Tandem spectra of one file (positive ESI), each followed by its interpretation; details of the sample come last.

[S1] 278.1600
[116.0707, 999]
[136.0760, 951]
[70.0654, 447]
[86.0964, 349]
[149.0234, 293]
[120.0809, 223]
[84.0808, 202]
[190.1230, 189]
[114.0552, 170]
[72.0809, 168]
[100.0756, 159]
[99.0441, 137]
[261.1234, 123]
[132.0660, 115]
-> Best ion formula, uncertain: C12H24NO6+. Another ion of the same compound would help confirm this. Eluted at 0.8 min.
Fragment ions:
m/z 70.0654 C4H8N+
m/z 72.0809 C4H10N+
m/z 84.0808 C5H10N+ (C7H14O6 lost)
m/z 86.0964 C5H12N+ (C7H12O6 lost)
m/z 99.0441 C5H7O2+ (C7H17NO4 lost)
m/z 100.0756 C5H10NO+ (C7H14O5 lost)
m/z 114.0552 C5H8NO2+ (C7H16O4 lost)
m/z 116.0707 C5H10NO2+ (C7H14O4 lost)
m/z 120.0809 C8H10N+ (C4H14O6 lost)
m/z 132.0660 C5H10NO3+ (C7H14O3 lost)
m/z 136.0760 C8H10NO+ (C4H14O5 lost)
m/z 149.0234 C8H5O3+ (C4H19NO3 lost)

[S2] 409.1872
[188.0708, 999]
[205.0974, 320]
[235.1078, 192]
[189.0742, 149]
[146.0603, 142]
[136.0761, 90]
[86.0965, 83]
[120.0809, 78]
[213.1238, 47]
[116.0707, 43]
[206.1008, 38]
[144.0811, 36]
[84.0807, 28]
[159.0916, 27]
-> Likely formula C22H24N4O4 ([M+H]+, ion C22H25N4O4+). Eluted at 1.0 min.
Fragment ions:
m/z 86.0965 C5H12N+
m/z 116.0707 C5H10NO2+
m/z 120.0809 C8H10N+
m/z 136.0761 C8H10NO+
m/z 146.0603 C9H8NO+
m/z 188.0708 C11H10NO2+
m/z 205.0974 C11H13N2O2+
m/z 213.1238 C10H17N2O3+ (C12H8N2O lost)
m/z 235.1078 C12H15N2O3+ (C10H10N2O lost)
Structure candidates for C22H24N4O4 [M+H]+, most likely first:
NCC(=O)NC(Cc1ccccc1)C(=O)NC(Cc1c[nH]c2ccccc12)C(=O)O: 0.33
NC(Cc1ccccc1)C(=O)NCC(=O)NC(Cc1c[nH]c2ccccc12)C(=O)O: 0.09
other: 0.58

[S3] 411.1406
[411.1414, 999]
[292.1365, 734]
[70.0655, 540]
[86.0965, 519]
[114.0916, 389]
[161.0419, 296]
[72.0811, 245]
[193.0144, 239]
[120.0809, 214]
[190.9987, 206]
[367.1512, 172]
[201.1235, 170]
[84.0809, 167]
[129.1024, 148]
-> Likely formula C19H26N2O4S2 ([M+H]+, ion C19H27N2O4S2+). Eluted at 2.3 min.
Fragment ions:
m/z 70.0655 C4H8N+
m/z 72.0811 C4H10N+
m/z 84.0809 C5H10N+
m/z 86.0965 C5H12N+
m/z 114.0916 C6H12NO+
m/z 120.0809 C8H10N+
m/z 129.1024 C6H13N2O+
m/z 161.0419 C10H9S+
m/z 190.9987 C10H7S2+
m/z 193.0144 C10H9S2+
m/z 201.1235 C9H17N2O3+
m/z 292.1365 C16H22NO2S+ (C3H5NO2S lost)
m/z 367.1512 C18H27N2O2S2+ (CO2 lost)
m/z 411.1414 C19H27N2O4S2+ precursor
Structure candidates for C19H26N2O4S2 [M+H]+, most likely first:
CCc1ccc(S(=O)(=O)c2ccccc2)cc1S(=O)(=O)NCCCN(C)C: 0.43
CCN(CC)CCN(S(=O)(=O)c1ccccc1)S(=O)(=O)c1ccc(C)cc1: 0.07
CCN(CC)CCN(S(=O)(=O)Cc1ccccc1)S(=O)(=O)c1ccccc1: 0.05
other: 0.45

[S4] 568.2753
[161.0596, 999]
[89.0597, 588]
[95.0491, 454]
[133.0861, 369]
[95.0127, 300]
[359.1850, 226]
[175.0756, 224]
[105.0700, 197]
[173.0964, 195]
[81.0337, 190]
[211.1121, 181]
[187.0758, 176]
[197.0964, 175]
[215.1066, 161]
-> Likely formula C28H38O11 ([M+NH4]+, ion C28H42NO11+). Eluted at 3.4 min.
Fragment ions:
m/z 81.0337 C5H5O+
m/z 89.0597 C4H9O2+
m/z 95.0127 C5H3O2+
m/z 95.0491 C6H7O+
m/z 105.0700 C8H9+
m/z 133.0861 C6H13O3+
m/z 161.0596 C10H9O2+
m/z 173.0964 C12H13O+
m/z 175.0756 C11H11O2+
m/z 187.0758 C12H11O2+
m/z 197.0964 C14H13O+
m/z 211.1121 C15H15O+
m/z 215.1066 C14H15O2+
m/z 359.1850 C21H27O5+

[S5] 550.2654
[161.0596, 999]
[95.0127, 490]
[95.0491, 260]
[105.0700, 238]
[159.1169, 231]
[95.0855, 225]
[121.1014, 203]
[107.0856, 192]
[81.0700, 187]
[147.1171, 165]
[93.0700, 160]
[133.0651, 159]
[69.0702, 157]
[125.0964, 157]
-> Likely formula C28H36O10 ([M+NH4]+, ion C28H40NO10+). Eluted at 4.2 min.
Fragment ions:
m/z 69.0702 C5H9+
m/z 81.0700 C6H9+
m/z 93.0700 C7H9+
m/z 95.0127 C5H3O2+
m/z 95.0491 C6H7O+
m/z 95.0855 C7H11+
m/z 105.0700 C8H9+
m/z 107.0856 C8H11+
m/z 121.1014 C9H13+
m/z 125.0964 C8H13O+
m/z 133.0651 C9H9O+
m/z 147.1171 C11H15+
m/z 159.1169 C12H15+
m/z 161.0596 C10H9O2+
Structure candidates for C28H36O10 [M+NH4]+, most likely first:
Nomilinic acid, CC(=O)OC(CC(=O)O)C1(C)C(C(C)(C)O)CC(=O)C2(C)C1CCC1(C)C(c3ccoc3)OC(=O)C3OC312: 0.34
CC(=O)OC1CC2C(C)(C)OC(=O)CC(O)C2(C)C2C(O)CC3(C)C(c4ccoc4)OC(=O)C4OC43C12C: 0.03
other: 0.63

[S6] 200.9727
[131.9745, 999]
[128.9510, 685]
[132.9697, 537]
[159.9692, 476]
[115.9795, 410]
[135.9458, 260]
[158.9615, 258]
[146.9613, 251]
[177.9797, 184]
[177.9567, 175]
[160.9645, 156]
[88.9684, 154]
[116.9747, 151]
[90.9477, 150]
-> Reads as iron adduct ion (FeC5H7NO4+). Eluted at 10.0 min.

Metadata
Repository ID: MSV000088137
